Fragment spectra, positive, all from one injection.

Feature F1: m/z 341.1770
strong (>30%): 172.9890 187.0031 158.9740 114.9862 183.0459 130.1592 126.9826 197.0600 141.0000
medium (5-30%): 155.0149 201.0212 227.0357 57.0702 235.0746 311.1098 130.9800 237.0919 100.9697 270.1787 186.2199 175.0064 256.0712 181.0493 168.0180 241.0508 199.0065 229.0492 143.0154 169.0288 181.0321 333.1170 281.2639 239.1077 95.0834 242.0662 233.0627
Fragments with one fitting formula: 130.1592 C8H20N+, 57.0702 C4H9+. Formula: undetermined. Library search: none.

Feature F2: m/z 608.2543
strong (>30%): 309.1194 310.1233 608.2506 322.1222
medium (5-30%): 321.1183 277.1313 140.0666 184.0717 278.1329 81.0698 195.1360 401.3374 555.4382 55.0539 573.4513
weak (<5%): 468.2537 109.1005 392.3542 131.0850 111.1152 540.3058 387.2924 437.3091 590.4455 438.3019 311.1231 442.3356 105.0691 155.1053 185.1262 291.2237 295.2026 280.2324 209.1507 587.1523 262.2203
Fragments with one fitting formula: 81.0698 C6H9+, 55.0539 C4H7+. Formula: undetermined. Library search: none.

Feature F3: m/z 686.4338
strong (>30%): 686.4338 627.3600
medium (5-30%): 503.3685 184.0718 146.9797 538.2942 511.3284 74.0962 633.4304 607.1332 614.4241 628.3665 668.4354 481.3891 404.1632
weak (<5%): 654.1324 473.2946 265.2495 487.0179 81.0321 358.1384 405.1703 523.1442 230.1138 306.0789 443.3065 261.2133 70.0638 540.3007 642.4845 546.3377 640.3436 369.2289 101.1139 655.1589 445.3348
Precursor loses C3H9N to 627.3600. Fragments with one fitting formula: 74.0962 C4H12N+, 70.0638 C4H8N+. Formula: undetermined. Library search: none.

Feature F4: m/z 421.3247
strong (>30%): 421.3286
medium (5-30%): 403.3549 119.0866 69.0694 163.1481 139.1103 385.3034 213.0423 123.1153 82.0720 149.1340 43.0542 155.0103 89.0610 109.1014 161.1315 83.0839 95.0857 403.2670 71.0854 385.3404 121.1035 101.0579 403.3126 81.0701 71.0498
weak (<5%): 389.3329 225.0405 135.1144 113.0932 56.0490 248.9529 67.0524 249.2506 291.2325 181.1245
Precursor loses H2O to 403.3126, 2 H2O to 385.3034. Fragments with one fitting formula: 163.1481 C12H19+, 119.0866 C9H11+, 109.1014 C8H13+, 95.0857 C7H11+, 81.0701 C6H9+, 71.0854 C5H11+, 71.0498 C4H7O+, 69.0694 C5H9+, 56.0490 C3H6N+, 43.0542 C3H7+. Formula: undetermined. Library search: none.

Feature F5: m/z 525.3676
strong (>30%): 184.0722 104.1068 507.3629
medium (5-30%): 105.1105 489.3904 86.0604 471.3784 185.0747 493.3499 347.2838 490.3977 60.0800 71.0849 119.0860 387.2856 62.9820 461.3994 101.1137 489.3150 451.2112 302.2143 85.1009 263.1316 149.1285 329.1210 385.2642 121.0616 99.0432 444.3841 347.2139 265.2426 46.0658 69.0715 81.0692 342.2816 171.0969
Precursor loses HCl to 489.3904. Fragments with one fitting formula: 119.0860 C9H11+, 104.1068 C5H14NO+, 86.0604 C4H8NO+, 85.1009 C6H13+, 71.0849 C5H11+, 60.0800 C3H10N+, 46.0658 C2H8N+. Often a marker: 104.1068 (choline); isomers are possible. Formula: undetermined. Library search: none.

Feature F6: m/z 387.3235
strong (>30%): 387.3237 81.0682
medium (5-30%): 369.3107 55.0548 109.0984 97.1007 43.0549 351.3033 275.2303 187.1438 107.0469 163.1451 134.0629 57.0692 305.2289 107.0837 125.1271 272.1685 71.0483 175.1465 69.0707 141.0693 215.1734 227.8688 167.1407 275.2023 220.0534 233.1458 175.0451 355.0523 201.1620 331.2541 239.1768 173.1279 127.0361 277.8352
Precursor loses H2O to 369.3107, 2 H2O to 351.3033. Fragments with one fitting formula: 141.0693 C11H9+, 97.1007 C7H13+, 69.0707 C5H9+, 57.0692 C4H9+, 55.0548 C4H7+, 43.0549 C3H7+. Formula: undetermined. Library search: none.

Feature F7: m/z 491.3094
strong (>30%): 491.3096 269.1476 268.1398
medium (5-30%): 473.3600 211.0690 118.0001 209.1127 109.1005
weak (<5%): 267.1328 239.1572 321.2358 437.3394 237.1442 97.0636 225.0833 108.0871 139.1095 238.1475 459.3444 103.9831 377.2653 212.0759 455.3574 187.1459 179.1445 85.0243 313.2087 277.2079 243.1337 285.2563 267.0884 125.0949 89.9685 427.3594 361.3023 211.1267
Fragments with one fitting formula: 109.1005 C8H13+. Formula: undetermined. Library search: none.

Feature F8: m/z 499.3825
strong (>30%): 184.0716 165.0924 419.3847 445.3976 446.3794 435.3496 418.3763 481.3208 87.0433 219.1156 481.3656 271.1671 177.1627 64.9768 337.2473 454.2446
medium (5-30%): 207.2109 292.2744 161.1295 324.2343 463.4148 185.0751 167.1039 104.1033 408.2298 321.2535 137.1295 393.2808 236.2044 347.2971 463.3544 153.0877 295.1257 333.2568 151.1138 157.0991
Fragments with one fitting formula: 87.0433 C4H7O2+. Formula: undetermined. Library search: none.

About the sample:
Sample origin: Homo sapiens
Mass spectrometer: 6545 Q-TOF LC/MS
Dataset: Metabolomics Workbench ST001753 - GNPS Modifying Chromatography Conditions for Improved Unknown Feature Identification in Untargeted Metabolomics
Tags: GNPS
